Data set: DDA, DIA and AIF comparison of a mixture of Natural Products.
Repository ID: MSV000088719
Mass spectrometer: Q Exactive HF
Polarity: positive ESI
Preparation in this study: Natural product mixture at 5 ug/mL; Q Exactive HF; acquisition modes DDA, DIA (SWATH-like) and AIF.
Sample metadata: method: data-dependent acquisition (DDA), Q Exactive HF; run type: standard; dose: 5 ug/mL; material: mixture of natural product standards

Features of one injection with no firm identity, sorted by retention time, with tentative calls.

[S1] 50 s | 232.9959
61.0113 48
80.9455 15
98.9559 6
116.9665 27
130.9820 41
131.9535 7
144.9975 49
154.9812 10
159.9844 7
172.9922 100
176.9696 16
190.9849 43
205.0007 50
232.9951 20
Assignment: Losses from the precursor: CO to 205.0007, C2H2O to 190.9849. Formula: undetermined. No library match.

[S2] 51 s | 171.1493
55.0549 11 C4H7+
72.0450 89 C3H6NO+
83.0862 24 C6H11+
89.0714 100 C3H9N2O+
89.9403 3
130.9668 3
142.1468 3
143.0020 2
144.9664 3
148.9777 9
171.1493 86 precursor
Assignment: Likely formula C9H18N2O ([M+H]+, ion C9H19N2O+). (p = 0.90).
Structure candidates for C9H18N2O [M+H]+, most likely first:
3-Cyclohexyl-1,1-dimethylurea, CN(C)C(=O)NC1CCCCC1 (0.14)
not listed (0.86)

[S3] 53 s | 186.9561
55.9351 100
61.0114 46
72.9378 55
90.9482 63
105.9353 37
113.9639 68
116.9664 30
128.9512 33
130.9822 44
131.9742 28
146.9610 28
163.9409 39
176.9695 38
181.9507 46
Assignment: Likely inorganic or metal-containing ion. (p = 0.80)

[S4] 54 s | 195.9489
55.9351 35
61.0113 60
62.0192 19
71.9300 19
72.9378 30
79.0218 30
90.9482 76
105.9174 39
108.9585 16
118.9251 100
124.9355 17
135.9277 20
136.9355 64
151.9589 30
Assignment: Likely inorganic or metal-containing ion. (p = 0.80)

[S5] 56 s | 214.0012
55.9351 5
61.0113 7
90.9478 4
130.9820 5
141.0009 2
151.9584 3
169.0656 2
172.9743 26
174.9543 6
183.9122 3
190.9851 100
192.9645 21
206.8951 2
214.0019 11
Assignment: Likely inorganic or metal-containing ion. (p = 0.80)

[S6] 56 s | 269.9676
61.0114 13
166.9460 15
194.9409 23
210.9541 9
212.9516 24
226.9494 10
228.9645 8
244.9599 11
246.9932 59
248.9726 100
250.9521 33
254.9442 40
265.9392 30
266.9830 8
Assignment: Likely inorganic or metal-containing ion. (p = 0.80)

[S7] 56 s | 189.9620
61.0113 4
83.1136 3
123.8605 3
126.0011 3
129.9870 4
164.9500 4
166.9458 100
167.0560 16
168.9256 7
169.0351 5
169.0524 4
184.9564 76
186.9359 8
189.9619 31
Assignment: Likely inorganic or metal-containing ion. (p = 0.80)

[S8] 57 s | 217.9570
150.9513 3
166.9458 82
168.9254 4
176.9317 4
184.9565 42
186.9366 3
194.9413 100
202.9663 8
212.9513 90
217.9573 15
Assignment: Likely inorganic or metal-containing ion. (p = 0.80)

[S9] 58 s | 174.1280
61.0110 2
73.9216 2
118.0653 8 C8H8N+
132.0812 21 C9H10N+
145.0886 6 C10H11N+•
146.0798 3
159.1040 7 C11H13N+•
174.1279 100 precursor
Assignment: Tentatively 2,2,4-Trimethyl-1,2-dihydroquinoline, CC1=CC(C)(C)Nc2ccccc21 (C12H15N, [M+H]+). (p = 0.61).
Structure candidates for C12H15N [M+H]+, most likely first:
2,2,4-Trimethyl-1,2-dihydroquinoline, CC1=CC(C)(C)Nc2ccccc21 (0.61)
not listed (0.39)

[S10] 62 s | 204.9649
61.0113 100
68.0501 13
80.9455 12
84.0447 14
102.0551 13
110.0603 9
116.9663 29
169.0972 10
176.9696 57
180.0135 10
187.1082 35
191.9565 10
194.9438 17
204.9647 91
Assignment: Likely inorganic or metal-containing ion. A better scan would help confirm this. (p = 0.78)

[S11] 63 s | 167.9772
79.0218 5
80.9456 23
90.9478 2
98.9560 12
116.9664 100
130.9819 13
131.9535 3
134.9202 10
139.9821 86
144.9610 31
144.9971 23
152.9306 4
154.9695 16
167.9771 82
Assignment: Likely inorganic or metal-containing ion. (p = 0.80)

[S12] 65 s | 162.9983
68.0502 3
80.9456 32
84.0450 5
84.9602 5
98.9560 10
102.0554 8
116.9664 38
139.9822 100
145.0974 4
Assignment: Likely inorganic or metal-containing ion. (p = 0.80)

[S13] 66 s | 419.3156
50.0301 5
57.0707 40 C4H9+
64.8930 6
68.9948 7
71.0861 100 C5H11+
84.8668 6
85.1019 43 C6H13+
149.0235 85 C8H5O3+
154.1302 6
224.2619 11
Assignment: Likely formula C26H42O4 ([M+H]+, ion C26H43O4+). Likely class: Benzene and substituted derivatives. (p = 0.97).
Structure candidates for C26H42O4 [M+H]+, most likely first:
Diisononyl phthalate, CC(C)CCCCCCOC(=O)c1ccccc1C(=O)OCCCCCCC(C)C (0.30)
Bis(3,5,5-trimethylhexyl) phthalate, CC(CCOC(=O)c1ccccc1C(=O)OCCC(C)CC(C)(C)C)CC(C)(C)C (0.05)
bis(2,4-dimethylheptyl) benzene-1,2-dicarboxylate, CCCC(C)CC(C)COC(=O)c1ccccc1C(=O)OCC(C)CC(C)CCC (0.03)
not listed (0.62)

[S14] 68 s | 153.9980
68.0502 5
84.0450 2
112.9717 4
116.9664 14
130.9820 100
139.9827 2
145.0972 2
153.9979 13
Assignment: Likely inorganic or metal-containing ion. (p = 0.80)

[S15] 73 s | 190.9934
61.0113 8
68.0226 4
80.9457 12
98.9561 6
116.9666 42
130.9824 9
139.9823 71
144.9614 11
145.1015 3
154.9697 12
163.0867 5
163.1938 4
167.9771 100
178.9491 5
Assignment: Likely inorganic or metal-containing ion. (p = 0.80)

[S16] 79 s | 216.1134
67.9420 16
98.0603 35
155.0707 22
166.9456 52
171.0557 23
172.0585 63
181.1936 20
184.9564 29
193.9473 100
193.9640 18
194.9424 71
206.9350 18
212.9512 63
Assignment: Losses from the precursor: C2H7N to 171.0557. Fragments with one fitting formula: 98.0603 C5H8NO+. Formula: undetermined. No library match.

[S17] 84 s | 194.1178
58.0659 25 C3H8N+
135.0442 89 C8H7O2+
141.9709 8
152.9289 5
158.8514 5
170.9744 8
170.9982 5
194.1176 100 precursor
Assignment: Tentatively (4-carboxyphenyl)methyl-trimethylazanium, C[N+](C)(C)Cc1ccc(C(=O)O)cc1 (C11H16NO2, [M]+). (p = 0.56).
Structure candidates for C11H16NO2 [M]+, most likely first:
(4-carboxyphenyl)methyl-trimethylazanium, C[N+](C)(C)Cc1ccc(C(=O)O)cc1 (0.56)
(3-carboxyphenyl)methyl-trimethylazanium, C[N+](C)(C)Cc1cccc(C(=O)O)c1 (0.06)
not listed (0.38)

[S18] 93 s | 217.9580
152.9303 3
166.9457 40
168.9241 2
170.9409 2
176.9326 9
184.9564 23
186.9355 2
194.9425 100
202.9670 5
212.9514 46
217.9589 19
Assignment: Likely inorganic or metal-containing ion. (p = 0.80)

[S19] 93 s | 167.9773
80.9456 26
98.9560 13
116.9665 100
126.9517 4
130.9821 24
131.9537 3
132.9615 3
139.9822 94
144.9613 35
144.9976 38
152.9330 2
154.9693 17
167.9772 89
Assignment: Likely inorganic or metal-containing ion. (p = 0.80)

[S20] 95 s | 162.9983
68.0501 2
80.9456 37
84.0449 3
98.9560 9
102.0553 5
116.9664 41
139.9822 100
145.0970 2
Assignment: Likely inorganic or metal-containing ion. (p = 0.80)

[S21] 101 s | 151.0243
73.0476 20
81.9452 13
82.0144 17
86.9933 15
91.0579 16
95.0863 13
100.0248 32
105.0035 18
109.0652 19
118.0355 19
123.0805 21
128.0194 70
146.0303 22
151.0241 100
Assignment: Formula: undetermined. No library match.

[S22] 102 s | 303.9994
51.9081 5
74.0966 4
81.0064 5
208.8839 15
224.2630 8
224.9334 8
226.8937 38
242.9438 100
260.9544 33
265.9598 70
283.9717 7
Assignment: Likely inorganic or metal-containing ion. (p = 0.80)

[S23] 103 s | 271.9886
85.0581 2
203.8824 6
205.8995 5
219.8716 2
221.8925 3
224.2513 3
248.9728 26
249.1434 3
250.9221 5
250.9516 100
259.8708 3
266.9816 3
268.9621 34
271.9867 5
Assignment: Likely inorganic or metal-containing ion. (p = 0.80)

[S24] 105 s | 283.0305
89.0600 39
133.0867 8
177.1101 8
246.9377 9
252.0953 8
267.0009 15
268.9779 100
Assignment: Formula: undetermined. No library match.

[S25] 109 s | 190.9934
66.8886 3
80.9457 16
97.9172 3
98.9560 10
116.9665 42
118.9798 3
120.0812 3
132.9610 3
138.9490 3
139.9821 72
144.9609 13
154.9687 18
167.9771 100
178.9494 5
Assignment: Likely inorganic or metal-containing ion. (p = 0.80)

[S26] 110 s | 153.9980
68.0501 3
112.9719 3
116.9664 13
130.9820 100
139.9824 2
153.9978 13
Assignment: Likely inorganic or metal-containing ion. (p = 0.80)

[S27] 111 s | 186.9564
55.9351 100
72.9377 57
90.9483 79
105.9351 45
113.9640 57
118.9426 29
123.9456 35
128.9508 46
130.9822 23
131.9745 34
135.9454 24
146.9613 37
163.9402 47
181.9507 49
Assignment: Likely inorganic or metal-containing ion. (p = 0.80)

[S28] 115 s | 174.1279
55.9348 3
118.0651 9 C8H8N+
131.0730 2
132.0809 25 C9H10N+
139.9372 2
144.0809 3 C10H10N+
145.0889 5 C10H11N+•
146.0798 3
159.1045 6 C11H13N+•
174.1278 100 precursor
Assignment: [M+H]+ of C12H15N, probably 2,2,4-Trimethyl-1,2-dihydroquinoline, CC1=CC(C)(C)Nc2ccccc21. Likely class: Quinolines and derivatives. (p = 0.88).
Structure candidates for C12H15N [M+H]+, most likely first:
2,2,4-Trimethyl-1,2-dihydroquinoline, CC1=CC(C)(C)Nc2ccccc21 (0.88)
not listed (0.12)

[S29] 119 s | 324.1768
68.0500 4
84.0450 8 C4H6NO+
85.0289 2
97.0286 2
102.0553 12 C4H8NO2+
115.0396 9 C5H7O3+
144.0658 13 C6H10NO3+
145.0973 11 C6H13N2O2+
146.0806 4
162.0763 27 C6H12NO4+
163.1079 100 C6H15N2O3+
173.0921 2
187.1082 3
205.1180 8 C8H17N2O4+
Assignment: Likely formula C12H25N3O7 ([M+H]+, ion C12H26N3O7+). Likely class: Organooxygen compounds. (p = 0.99).
Structure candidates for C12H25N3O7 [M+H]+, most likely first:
4-O-(6-Amino-6-deoxy-glucopyranosyl)-2-deoxy-streptamine, NCC1OC(OC2C(N)CC(N)C(O)C2O)C(O)C(O)C1O (0.27)
Paromamine, NC1CC(N)C(OC2OC(CO)C(O)C(O)C2N)C(O)C1O (0.21)
Tobramycin, fragment AB or degraded, NC1CC(N)C(OC2OC(CO)C(O)C(N)C2O)C(O)C1O (0.10)
not listed (0.42)
